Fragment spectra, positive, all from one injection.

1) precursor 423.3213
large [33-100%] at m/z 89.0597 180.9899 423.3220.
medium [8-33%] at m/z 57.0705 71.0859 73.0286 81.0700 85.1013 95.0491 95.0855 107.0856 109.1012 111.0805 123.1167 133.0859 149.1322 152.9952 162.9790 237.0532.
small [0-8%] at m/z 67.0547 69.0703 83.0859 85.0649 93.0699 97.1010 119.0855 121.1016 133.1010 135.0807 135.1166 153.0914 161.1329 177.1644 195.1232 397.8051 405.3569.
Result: Small ions: 161.1329 C12H17+, 149.1322 C11H17+, 133.1010 C10H13+, 123.1167 C9H15+, 119.0855 C9H11+, 109.1012 C8H13+, 107.0856 C8H11+, 97.1010 C7H13+, 95.0855 C7H11+, 93.0699 C7H9+, 89.0597 C4H9O2+, 85.1013 C6H13+, 83.0859 C6H11+, 81.0700 C6H9+, 73.0286 C3H5O2+, 71.0859 C5H11+, 69.0703 C5H9+, 67.0547 C5H7+, 57.0705 C4H9+. No formula scored well. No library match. tR 5.5 min.

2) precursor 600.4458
large [33-100%] at m/z 57.0704 [C4H9+] 81.0701 [C6H9+] 89.0598 95.0494 [C6H7O+] 95.0855 [C7H11+] 99.0442 [C5H7O2+] 109.0649 [C7H9O+] 167.1063 [C10H15O2+] 183.1018 [C10H15O3+] 291.1592 [C17H23O4+] 309.1687 [C17H25O5+].
medium [8-33%] at m/z 69.0703 [C5H9+] 71.0495 [C4H7O+] 71.0859 [C5H11+] 83.0858 [C6H11+] 85.0649 [C5H9O+] 85.1012 [C6H13+] 93.0700 [C7H9+] 97.0646 [C6H9O+] 97.1014 [C7H13+] 107.0857 [C8H11+] 109.1013 [C8H13+] 111.0804 [C7H11O+] 121.1013 123.0805 125.0596 [C7H9O2+] 127.0757 [C7H11O2+] 137.0964 [C9H13O+] 147.1171 [C11H15+] 149.0965 [C10H13O+] 151.1119 [C10H15O+] 153.0916 [C9H13O2+] 165.0913 [C10H13O2+] 175.1123 [C12H15O+] 209.1175 [C12H17O3+] 249.1480 [C15H21O3+].
Result: Tentative composition C33H62NO8+. A better scan would help confirm this. tR 5.5 min.

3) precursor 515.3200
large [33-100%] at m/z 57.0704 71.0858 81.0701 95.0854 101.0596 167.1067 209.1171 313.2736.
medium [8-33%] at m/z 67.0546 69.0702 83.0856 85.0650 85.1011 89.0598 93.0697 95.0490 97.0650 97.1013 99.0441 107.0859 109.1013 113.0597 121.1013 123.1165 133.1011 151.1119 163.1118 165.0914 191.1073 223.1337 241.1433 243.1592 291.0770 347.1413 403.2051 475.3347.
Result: Small ions: 133.1011 C10H13+, 123.1165 C9H15+, 109.1013 C8H13+, 107.0859 C8H11+, 97.1013 C7H13+, 95.0854 C7H11+, 93.0697 C7H9+, 89.0598 C4H9O2+, 85.1011 C6H13+, 83.0856 C6H11+, 81.0701 C6H9+, 71.0858 C5H11+, 69.0702 C5H9+, 67.0546 C5H7+, 57.0704 C4H9+. Formula candidates: C27H47O9+ (95% of fragment height). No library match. tR 5.5 min.

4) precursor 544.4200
large [33-100%] at m/z 57.0703 [C4H9+] 81.0701 [C6H9+] 95.0493 [C6H7O+] 95.0855 [C7H11+] 99.0441 [C5H7O2+] 165.0912 [C10H13O2+] 207.1016 [C12H15O3+] 225.1123 [C12H17O4+].
medium [8-33%] at m/z 69.0702 [C5H9+] 71.0859 [C5H11+] 83.0857 [C6H11+] 85.1013 [C6H13+] 89.0596 93.0698 [C7H9+] 97.0647 [C6H9O+] 97.1012 [C7H13+] 101.0597 [C5H9O2+] 109.1012 [C8H13+] 111.0804 [C7H11O+] 119.0860 [C9H11+] 123.0803 147.0806 [C10H11O+] 161.0967 [C11H13O+] 179.1068 [C11H15O2+] 183.1015 [C10H15O3+] 189.0910 [C12H13O2+] 195.1017 [C11H15O3+] 267.2679 [C18H35O+] 289.1399 317.1714 447.3459 [C28H47O4+] 509.3817 [C30H53O6+].
small [0-8%] at m/z 125.0598 [C7H9O2+] 137.1328 [C10H17+] 153.0910 [C9H13O2+] 243.1224 [C12H19O5+].
Result: Likely formula C30H54O7 ([M+NH4]+, ion C30H58NO7+). tR 5.5 min.

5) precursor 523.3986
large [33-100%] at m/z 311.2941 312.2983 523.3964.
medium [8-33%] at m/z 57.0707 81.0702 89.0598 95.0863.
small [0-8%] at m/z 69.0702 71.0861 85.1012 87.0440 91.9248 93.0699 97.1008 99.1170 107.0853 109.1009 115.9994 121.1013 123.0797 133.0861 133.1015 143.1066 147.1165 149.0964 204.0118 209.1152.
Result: Small ions: 95.0863 C7H11+, 89.0598 C4H9O2+, 85.1012 C6H13+, 81.0702 C6H9+, 71.0861 C5H11+, 57.0707 C4H9+. No formula scored well. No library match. tR 5.5 min.

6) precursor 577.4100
large [33-100%] at m/z 321.1669 [C16H26NaO5+] 577.4072 [C32H58NaO7+ precursor].
medium [8-33%] at m/z 57.0704 [C4H9+] 71.0859 [C5H11+] 89.0599 133.0859.
small [0-8%] at m/z 59.0496 [C3H7O+] 63.9480 68.0342 69.0701 [C5H9+] 73.0287 [C3H5O2+] 81.0701 [C6H9+] 87.0441 [C4H7O2+] 95.0493 [C6H7O+] 95.0855 [C7H11+] 97.0648 [C6H9O+] 97.1013 [C7H13+] 104.1071 105.0697 [C8H9+] 107.0856 [C8H11+] 111.0808 [C7H11O+] 121.1014 125.0962 185.1532 [C11H21O2+] 265.1060 320.1564 322.1718 374.9564.
Result: Tentative composition C32H58NaO7+. tR 5.5 min.

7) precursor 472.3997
large [33-100%] at m/z 95.0493 [C6H7O+] 111.0806 [C7H11O+] 153.0912 [C9H13O2+] 361.1935.
medium [8-33%] at m/z 93.0701 [C7H9+] 113.0597 [C6H9O2+] 135.0807 [C9H11O+] 249.0677 305.1289 417.2551.
small [0-8%] at m/z 57.0704 [C4H9+] 67.0547 71.0858 81.0702 83.0492 [C5H7O+] 83.0859 95.0857 96.0525 97.0648 97.1014 107.0859 109.0650 109.1015 112.0840 123.1170 154.0946 171.1014 172.1158 267.2691 447.3502.
Result: Tentative composition C27H54NO5+. tR 5.6 min.

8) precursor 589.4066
large [33-100%] at m/z 333.1675 [C17H26NaO5+] 589.4050 [C33H58NaO7+ precursor].
medium [8-33%] at m/z 57.0704 [C4H9+] 71.0858 [C5H11+] 89.0597 243.1360 [C14H20NaO2+] 334.1709 499.3752.
small [0-8%] at m/z 67.0550 69.0702 81.0700 [C6H9+] 83.0855 [C6H11+] 85.1013 [C6H13+] 95.0495 109.0650 133.0855 233.1152 269.8072 272.0646 333.2066 [C20H29O4+] 375.3619 378.4298 435.8685 457.9030 500.3816.
Result: Tentative composition C33H58NaO7+. A better scan would help confirm this. tR 5.6 min.

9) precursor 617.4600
large [33-100%] at m/z 89.0598 319.2212 333.1675 617.4638 [C32H66NaO9+ precursor].
medium [8-33%] at m/z 57.0705 [C4H9+] 59.0498 [C3H7O+] 71.0860 [C5H11+] 73.0287 [C3H5O2+] 81.0701 [C6H9+] 85.0649 [C5H9O+] 85.1014 [C6H13+] 87.0443 [C4H7O2+] 95.0494 [C6H7O+] 95.0856 [C7H11+] 97.1014 [C7H13+] 109.0651 [C7H9O+] 133.0859 314.3663 320.2289 334.1682 361.2007.
small [0-8%] at m/z 84.0389 102.9380 121.0648 [C8H9O+] 121.1011 335.2187.
Result: Tentative composition C32H66NaO9+. Class: Organooxygen compounds. This ion alone may not settle the call. tR 5.6 min.

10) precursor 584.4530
large [33-100%] at m/z 149.0964 [C10H13O+] 167.1067 [C10H15O2+] 183.1017 [C10H15O3+] 195.1018 [C11H15O3+] 275.1637 [C17H23O3+] 293.1744 [C17H25O4+].
medium [8-33%] at m/z 57.0704 [C4H9+] 81.0700 [C6H9+] 93.0699 [C7H9+] 95.0857 [C7H11+] 99.0441 [C5H7O2+] 101.0599 [C5H9O2+] 107.0856 [C8H11+] 109.0649 [C7H9O+] 109.1012 [C8H13+] 111.0805 [C7H11O+] 119.0857 [C9H11+] 121.1013 123.0806 125.0963 133.1014 [C10H13+] 137.0961 [C9H13O+] 139.0757 [C8H11O2+] 139.1115 [C9H15O+] 147.1168 [C11H15+] 153.0911 [C9H13O2+] 155.0704 [C8H11O3+] 163.1121 [C11H15O+] 165.0916 [C10H13O2+] 209.1172 [C12H17O3+] 233.1534 [C15H21O2+] 257.1537 [C17H21O2+] 294.1784 311.1844 [C17H27O5+] 549.4139 [C33H57O6+] 550.4193.
Result: Tentative composition C33H62NO7+. tR 5.6 min.

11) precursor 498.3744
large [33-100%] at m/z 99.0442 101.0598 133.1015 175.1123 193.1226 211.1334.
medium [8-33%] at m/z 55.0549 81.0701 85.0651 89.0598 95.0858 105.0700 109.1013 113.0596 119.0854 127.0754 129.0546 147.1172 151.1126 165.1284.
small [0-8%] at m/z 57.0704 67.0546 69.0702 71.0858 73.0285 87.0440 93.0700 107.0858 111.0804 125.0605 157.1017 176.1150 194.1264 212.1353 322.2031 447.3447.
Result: Small ions: 165.1284 C11H17O+, 157.1017 C12H13+, 151.1126 C10H15O+, 147.1172 C11H15+, 133.1015 C10H13+, 125.0605 C7H9O2+, 119.0854 C9H11+, 109.1013 C8H13+, 107.0858 C8H11+, 105.0700 C8H9+, 95.0858 C7H11+, 93.0700 C7H9+, 89.0598 C4H9O2+, 87.0440 C4H7O2+, 81.0701 C6H9+, 71.0858 C5H11+, 69.0702 C5H9+, 67.0546 C5H7+, 57.0704 C4H9+, 55.0549 C4H7+. No formula scored well. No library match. tR 5.7 min.

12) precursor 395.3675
large [33-100%] at m/z 57.0704 [C4H9+] 71.0859 [C5H11+] 81.0702 [C6H9+] 95.0857 [C7H11+] 133.1013 [C10H13+] 145.1013 [C11H13+] 147.1169 [C11H15+] 159.1172 [C12H15+] 395.3685 [C29H47+ precursor].
medium [8-33%] at m/z 67.0547 [C5H7+] 69.0701 [C5H9+] 83.0857 [C6H11+] 85.1013 [C6H13+] 89.0599 93.0700 [C7H9+] 97.1013 [C7H13+] 105.0699 [C8H9+] 107.0856 [C8H11+] 109.1014 [C8H13+] 111.1170 [C8H15+] 117.0705 [C9H9+] 119.0856 [C9H11+] 121.1015 123.1167 [C9H15+] 131.0858 [C10H11+] 133.0859 137.1328 [C10H17+] 161.1326 [C12H17+] 173.1324 [C13H17+] 195.1224 199.1484 [C15H19+].
small [0-8%] at m/z 55.0547 [C4H7+] 79.0545 [C6H7+] 135.1164 [C10H15+] 157.1013 [C12H13+] 201.1632 [C15H21+].
Result: Likely formula C29H50O2 ([M+H-2H2O]+, ion C29H47+). Class: Steroids and steroid derivatives. tR 5.7 min.

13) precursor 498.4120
large [33-100%] at m/z 81.0701 [C6H9+] 95.0855 [C7H11+] 99.0441 [C5H7O2+] 109.1013 [C8H13+] 119.0856 [C9H11+] 133.1013 [C10H13+] 137.0963 [C9H13O+] 179.1069 [C11H15O2+] 193.1225 [C12H17O2+] 211.1336 [C12H19O3+].
medium [8-33%] at m/z 57.0703 [C4H9+] 83.0857 [C6H11+] 85.0650 [C5H9O+] 89.0601 93.0701 [C7H9+] 95.0493 [C6H7O+] 101.0598 [C5H9O2+] 105.0700 [C8H9+] 107.0858 [C8H11+] 113.0601 [C6H9O2+] 123.1171 [C9H15+] 141.0547 [C7H9O3+] 147.1172 [C11H15+] 151.1123 [C10H15O+] 161.0965 [C11H13O+] 165.1276 [C11H17O+] 175.1119 [C12H15O+] 180.1100 197.1178 [C11H17O3+] 447.3464.
small [0-8%] at m/z 79.0545 [C6H7+] 85.0286 [C4H5O2+] 97.1014 [C7H13+] 103.0392 [C4H7O3+] 120.0890 129.0549 [C6H9O3+].
Result: Tentative composition C29H56NO5+. This ion alone may not settle the call. tR 5.7 min.

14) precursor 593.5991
large [33-100%] at m/z 310.3096 [C20H40NO+].
medium [8-33%] at m/z 309.3262 [C20H41N2+] 311.3135 327.3371 [C20H43N2O+].
small [0-8%] at m/z 57.0703 81.0702 89.0596 95.0855 105.0698 109.1014 119.0854 149.0970 167.1068 195.1028 282.2786 328.3398 338.3401 396.7031 405.3550 520.8336 532.8175 593.5985 [C38H77N2O2+ precursor].
Result: Likely CCCCCCCCCCCCCCCCCC(=O)NCCNC(=O)CCCCCCCCCCCCCCCCC or a close isomer (C38H76N2O2, [M+H]+). Class: Fatty Acyls. tR 5.7 min.
Candidates for C38H76N2O2 [M+H]+, with the chance of each: CCCCCCCCCCCCCCCCCC(=O)NCCNC(=O)CCCCCCCCCCCCCCCCC 0.75; something else 0.25

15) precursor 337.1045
large [33-100%] at m/z 337.1043 [C18H18NaO5+ precursor].
small [0-8%] at m/z 54.9615 57.0704 [C4H9+] 60.9272 69.0702 [C5H9+] 73.9640 81.0698 [C6H9+] 84.9997 85.0285 [C4H5O2+] 95.0855 [C7H11+] 97.0648 [C6H9O+] 97.1009 [C7H13+] 109.1014 [C8H13+] 175.1125 [C12H15O+] 257.2273 281.3256 303.2303.
Result: Tentative composition C18H18NaO5+. tR 5.7 min.

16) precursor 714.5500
large [33-100%] at m/z 262.2526 [C18H32N+].
medium [8-33%] at m/z 59.0497 [C3H7O+] 81.0702 [C6H9+] 95.0855 [C7H11+] 263.2562.
small [0-8%] at m/z 55.0548 56.0502 57.0703 67.0548 [C5H7+] 69.0704 [C5H9+] 71.0858 [C5H11+] 79.0545 [C6H7+] 87.0444 [C4H7O2+] 93.0698 [C7H9+] 95.0493 [C6H7O+] 101.0594 [C5H9O2+] 105.0695 [C8H9+] 107.0860 [C8H11+] 119.0856 [C9H11+] 121.1012 135.0806 147.1171 200.2125 250.2531 [C17H32N+] 272.2607 280.2642 [C18H34NO+] 447.3478 460.5245 516.4782 [C34H62NO2+] 533.3535 534.4893 [C34H64NO3+] 643.3152 687.3364.
Result: A weak lead: HexCer 34:2;O3, C40H75NO9, [M+H]+. tR 5.8 min.

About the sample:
Organism or sample type: Homo sapiens
Instrument: Q Exactive
Run details: method: C18 reverse phase, positive ESI, Q Exactive; material: arm skin swab; time: day 0; extract: ethanol-water (9:1)
